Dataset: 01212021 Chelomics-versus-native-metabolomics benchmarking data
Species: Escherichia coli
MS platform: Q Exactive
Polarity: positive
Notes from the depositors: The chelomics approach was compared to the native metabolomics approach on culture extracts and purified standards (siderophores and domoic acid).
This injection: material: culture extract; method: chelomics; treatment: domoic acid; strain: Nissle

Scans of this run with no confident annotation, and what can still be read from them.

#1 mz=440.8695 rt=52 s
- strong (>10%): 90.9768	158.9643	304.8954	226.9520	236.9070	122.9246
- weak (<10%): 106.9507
Reads as inorganic or metal-containing ion. Confidence 0.80.

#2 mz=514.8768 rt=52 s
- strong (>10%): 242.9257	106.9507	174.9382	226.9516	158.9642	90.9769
Reads as inorganic or metal-containing ion. Confidence 0.80.

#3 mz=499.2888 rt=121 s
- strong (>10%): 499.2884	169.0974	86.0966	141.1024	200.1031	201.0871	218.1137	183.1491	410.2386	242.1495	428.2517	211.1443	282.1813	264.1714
Ion C22H39N6O7+, likely [M+H]+ of C22H38N6O7; structure open. Class: Polypeptides. Confidence 0.87.
Candidates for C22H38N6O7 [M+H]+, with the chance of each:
CC(C)CC(NC(=O)C1CCCN1C(=O)C(C)N)C(=O)NC(CCC(N)=O)C(=O)NC(C)C(=O)O (in silico) 0.13
not listed 0.87
Annotated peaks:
86.0966: C5H12N+
141.1024: C7H13N2O+
169.0974: C8H13N2O2+
183.1491: C10H19N2O+
200.1031: C8H14N3O3+
201.0871: C8H13N2O4+
211.1443: C11H19N2O2+
218.1137: C8H16N3O4+
242.1495: C11H20N3O3+
264.1714: C14H22N3O2+
282.1813: C14H24N3O3+
410.2386: C19H32N5O5+ (loss of C3H7NO2)
428.2517: C19H34N5O6+ (loss of C3H5NO)
499.2884: C22H39N6O7+ precursor

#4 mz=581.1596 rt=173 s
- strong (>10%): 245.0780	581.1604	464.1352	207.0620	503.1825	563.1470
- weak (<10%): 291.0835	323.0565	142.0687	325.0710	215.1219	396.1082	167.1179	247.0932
Candidate ion formulas, none certain: C29H29N2O9S+ 0.42.

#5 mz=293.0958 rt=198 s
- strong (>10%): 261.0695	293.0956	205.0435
Ion formula probably C14H17N2O3S+. Confidence 0.78.
Candidates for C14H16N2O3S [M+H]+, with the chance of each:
COC(=O)C(C)Sc1nccn1-c1cccc(OC)c1 0.25
COC(=O)C(C)Sc1nccn1-c1ccc(OC)cc1 0.04
not listed 0.71
Annotated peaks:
205.0435: C10H9N2OS+ (loss of C4H8O2)
261.0695: C13H13N2O2S+ (loss of CH4O)
293.0956: C14H17N2O3S+ precursor

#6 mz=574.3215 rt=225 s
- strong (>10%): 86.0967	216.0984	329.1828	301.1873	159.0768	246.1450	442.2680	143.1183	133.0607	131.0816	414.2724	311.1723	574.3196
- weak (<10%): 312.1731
Ion C24H44N7O9+, likely [M+H]+ of C24H43N7O9; structure open. Confidence 0.76.
Annotated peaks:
86.0967: C5H12N+
131.0816: C5H11N2O2+
133.0607: C4H9N2O3+
143.1183: C7H15N2O+
159.0768: C6H11N2O3+
216.0984: C8H14N3O4+
246.1450: C10H20N3O4+
301.1873: C13H25N4O4+
311.1723: C14H23N4O4+
329.1828: C14H25N4O5+
414.2724: C19H36N5O5+ (loss of C5H8N2O4)
574.3196: C24H44N7O9+ precursor

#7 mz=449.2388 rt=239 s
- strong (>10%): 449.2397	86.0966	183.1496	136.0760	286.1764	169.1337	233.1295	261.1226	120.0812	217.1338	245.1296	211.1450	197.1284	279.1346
[M+H]+ of C22H32N4O6; a weak lead is CC(C)CC(NC(=O)C1CCCN1C(=O)C(N)Cc1ccc(O)cc1)C(=O)NCC(=O)O or something close to it. Class: Polypeptides. Confidence 0.52.
Candidates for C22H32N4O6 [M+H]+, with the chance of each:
CC(C)CC(NC(=O)C1CCCN1C(=O)C(N)Cc1ccc(O)cc1)C(=O)NCC(=O)O 0.19
not listed 0.81
Annotated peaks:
86.0966: C5H12N+
120.0812: C8H10N+
136.0760: C8H10NO+
169.1337: C9H17N2O+
183.1496: C10H19N2O+
197.1284: C10H17N2O2+
211.1450: C11H19N2O2+
217.1338: C13H17N2O+
233.1295: C13H17N2O2+
245.1296: C14H17N2O2+
261.1226: C14H17N2O3+ (loss of C8H16N2O3)
279.1346: C14H19N2O4+ (loss of C8H14N2O2)
286.1764: C13H24N3O4+ (loss of C9H9NO2)
449.2397: C22H33N4O6+ precursor

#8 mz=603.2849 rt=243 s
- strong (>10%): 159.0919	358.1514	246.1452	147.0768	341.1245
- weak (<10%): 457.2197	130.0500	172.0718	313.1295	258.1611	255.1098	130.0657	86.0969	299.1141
Low-mass fragments fit 172.0718 C6H10N3O3+, 159.0919 C10H11N2+, 147.0768 C5H11N2O3+, 130.0500 C5H8NO3+. Possible markers: 159.0919 (tryptophan immonium).
